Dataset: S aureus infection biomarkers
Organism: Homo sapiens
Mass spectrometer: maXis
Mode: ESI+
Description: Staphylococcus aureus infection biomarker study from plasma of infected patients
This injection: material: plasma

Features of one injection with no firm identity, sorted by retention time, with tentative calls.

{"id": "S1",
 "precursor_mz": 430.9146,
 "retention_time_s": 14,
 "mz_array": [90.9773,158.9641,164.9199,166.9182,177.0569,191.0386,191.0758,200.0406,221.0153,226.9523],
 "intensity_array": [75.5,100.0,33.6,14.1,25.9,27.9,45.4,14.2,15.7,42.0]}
Reads as inorganic or metal-containing ion. Estimated probability 0.65.

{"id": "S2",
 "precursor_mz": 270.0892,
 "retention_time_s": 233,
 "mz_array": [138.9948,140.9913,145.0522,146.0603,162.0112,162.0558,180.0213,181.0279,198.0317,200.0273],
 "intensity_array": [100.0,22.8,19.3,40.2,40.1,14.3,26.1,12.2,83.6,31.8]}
Tentative formulas, best first: C12H17NO4P+ 0.39.

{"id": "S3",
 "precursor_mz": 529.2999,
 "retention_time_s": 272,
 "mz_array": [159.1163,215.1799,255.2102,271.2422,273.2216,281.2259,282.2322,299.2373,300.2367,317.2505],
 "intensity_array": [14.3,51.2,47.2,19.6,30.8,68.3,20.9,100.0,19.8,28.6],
 "annotation": ["C12H15+","C16H23+","C19H27+","C20H31+","C19H29O+","C21H29+","","C21H31O+","",""]}
Likely formula C27H44O10 ([M+H]+, ion C27H45O10+). Estimated probability 0.82.

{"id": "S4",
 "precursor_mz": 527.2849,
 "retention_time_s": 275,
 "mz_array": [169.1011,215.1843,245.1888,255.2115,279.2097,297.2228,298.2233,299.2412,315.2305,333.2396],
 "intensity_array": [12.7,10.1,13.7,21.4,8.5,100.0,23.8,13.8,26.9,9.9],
 "annotation": ["C13H13+","","","C19H27+","","C21H29O+","","","",""]}
Likely formula C27H42O10 ([M+H]+, ion C27H43O10+). Likely class: Steroids and steroid derivatives. Estimated probability 0.85.

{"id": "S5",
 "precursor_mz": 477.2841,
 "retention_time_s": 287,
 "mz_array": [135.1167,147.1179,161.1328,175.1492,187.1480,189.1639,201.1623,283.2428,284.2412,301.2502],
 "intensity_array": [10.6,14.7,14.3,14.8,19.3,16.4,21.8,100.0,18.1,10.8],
 "annotation": ["C10H15+","C11H15+","C12H17+","C13H19+","C14H19+","C14H21+","","C21H31+ (C6H10O7 lost)","",""]}
Ion formula probably C27H41O7+. Likely class: Steroids and steroid derivatives. Estimated probability 0.65.
Structure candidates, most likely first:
- CC(OC1OC(C(=O)O)C(O)C(O)C1O)C1CCC2C3CC(O)C4CC(O)CCC4(C)C3CCC12C as [M+H-2H2O]+: 6%
- CC(=O)C1CCC2C3CCC4CC(OC5OC(C(=O)O)C(O)C(O)C5O)CCC4(C)C3CCC12C as [M+H-H2O]+ (in silico): 5%
- other: 89%

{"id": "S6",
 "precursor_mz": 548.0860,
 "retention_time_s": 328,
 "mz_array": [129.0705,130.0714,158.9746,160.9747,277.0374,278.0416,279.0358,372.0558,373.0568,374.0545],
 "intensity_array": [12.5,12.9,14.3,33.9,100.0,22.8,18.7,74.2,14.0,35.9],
 "annotation": ["C10H9+","","","","C10H16Cl2NaO3+","","C10H10NNaO7+•","C20H16Cl2NO2+ (C4H9NaO6 lost)","",""]}
Ion formula probably C24H25Cl2NNaO8+. This ion alone may not settle the call. Estimated probability 0.67.

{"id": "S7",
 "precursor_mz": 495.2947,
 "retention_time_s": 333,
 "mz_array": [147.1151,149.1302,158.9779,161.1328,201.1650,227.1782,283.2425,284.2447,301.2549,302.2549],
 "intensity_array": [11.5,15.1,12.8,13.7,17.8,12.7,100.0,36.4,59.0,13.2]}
Ion formula probably C27H43O8+. This spectrum alone may not be enough to confirm it.

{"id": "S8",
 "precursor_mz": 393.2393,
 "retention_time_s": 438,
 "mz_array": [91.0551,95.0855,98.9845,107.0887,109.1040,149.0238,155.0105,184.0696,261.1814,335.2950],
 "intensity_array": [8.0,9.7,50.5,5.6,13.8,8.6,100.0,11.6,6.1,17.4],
 "annotation": ["C7H7+","C7H11+","H4O4P+","","","C8H5O3+","C3H8O5P+","","",""]}
Composition C19H38O6P+; not identified further. Estimated probability 0.93.

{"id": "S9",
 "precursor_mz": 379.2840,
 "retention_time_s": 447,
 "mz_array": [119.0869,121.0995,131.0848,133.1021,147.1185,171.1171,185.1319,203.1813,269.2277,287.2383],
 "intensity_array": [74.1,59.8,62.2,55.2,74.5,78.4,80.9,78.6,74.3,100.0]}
Small ions: 171.1171 C13H15+, 133.1021 C10H13+.

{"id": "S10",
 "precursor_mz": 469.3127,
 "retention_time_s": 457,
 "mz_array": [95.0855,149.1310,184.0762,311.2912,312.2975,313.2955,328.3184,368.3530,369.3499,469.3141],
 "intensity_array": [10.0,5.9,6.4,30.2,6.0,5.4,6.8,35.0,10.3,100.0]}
Small ions: 95.0855 C7H11+.

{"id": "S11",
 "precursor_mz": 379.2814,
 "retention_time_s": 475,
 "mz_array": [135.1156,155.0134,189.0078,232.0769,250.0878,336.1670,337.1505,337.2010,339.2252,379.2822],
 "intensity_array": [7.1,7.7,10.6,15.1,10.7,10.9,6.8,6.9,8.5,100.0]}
Composition C21H40NaO4+; not identified further. This ion alone may not settle the call.

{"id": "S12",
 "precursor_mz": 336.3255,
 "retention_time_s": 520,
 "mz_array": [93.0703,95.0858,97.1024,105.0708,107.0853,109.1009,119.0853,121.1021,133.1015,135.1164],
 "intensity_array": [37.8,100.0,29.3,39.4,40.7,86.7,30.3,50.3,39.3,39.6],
 "annotation": ["C7H9+","C7H11+","","C8H9+","C8H11+","C8H13+","C9H11+","C9H13+","C10H13+","C10H15+"]}
Tentatively the lipid FA 22:2 amide (C22H41NO, [M+H]+). Estimated probability 0.72.

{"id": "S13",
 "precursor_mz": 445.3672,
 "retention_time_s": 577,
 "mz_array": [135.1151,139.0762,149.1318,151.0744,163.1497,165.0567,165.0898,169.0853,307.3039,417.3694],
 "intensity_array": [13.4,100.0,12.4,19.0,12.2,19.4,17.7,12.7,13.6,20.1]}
Small ions: 139.0762 C8H11O2+.

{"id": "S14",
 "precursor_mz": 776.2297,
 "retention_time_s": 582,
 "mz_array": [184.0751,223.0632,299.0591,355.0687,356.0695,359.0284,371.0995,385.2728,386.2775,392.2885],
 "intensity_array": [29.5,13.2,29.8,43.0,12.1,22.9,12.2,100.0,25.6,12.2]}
Reads as siloxane background ion. A better scan would help confirm this. Estimated probability 0.93.

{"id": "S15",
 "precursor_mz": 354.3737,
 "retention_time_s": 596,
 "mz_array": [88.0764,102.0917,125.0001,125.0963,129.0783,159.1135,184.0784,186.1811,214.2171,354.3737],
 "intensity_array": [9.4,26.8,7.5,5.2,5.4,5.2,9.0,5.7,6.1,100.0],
 "annotation": ["C4H10NO+","C5H12NO+","","C8H13O+","","","","","C13H28NO+ (C10H20 lost)","C23H48NO+ precursor"]}
Ion formula probably C23H48NO+. Estimated probability 0.59.
Structure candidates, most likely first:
- N-undecyldodecanamide, CCCCCCCCCCCNC(=O)CCCCCCCCCCC as [M+H]+: 11%
- N-octadecylpentanamide, CCCCCCCCCCCCCCCCCCNC(=O)CCCC as [M+H]+: 5%
- 4-methyl-4-octadecylmorpholin-4-ium, CCCCCCCCCCCCCCCCCC[N+]1(C)CCOCC1 as [M]+: 4%
- other: 80%

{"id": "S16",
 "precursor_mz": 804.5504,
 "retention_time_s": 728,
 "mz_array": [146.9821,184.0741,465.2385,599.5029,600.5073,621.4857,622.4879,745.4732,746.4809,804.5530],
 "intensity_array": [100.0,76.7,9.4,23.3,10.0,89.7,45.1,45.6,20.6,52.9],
 "annotation": ["C2H5NaO4P+","","","","","","","","","C44H80NNaO8P+ precursor"]}
Tentatively the lipid PC 36:4 (C44H80NO8P, [M+Na]+). Estimated probability 0.61.
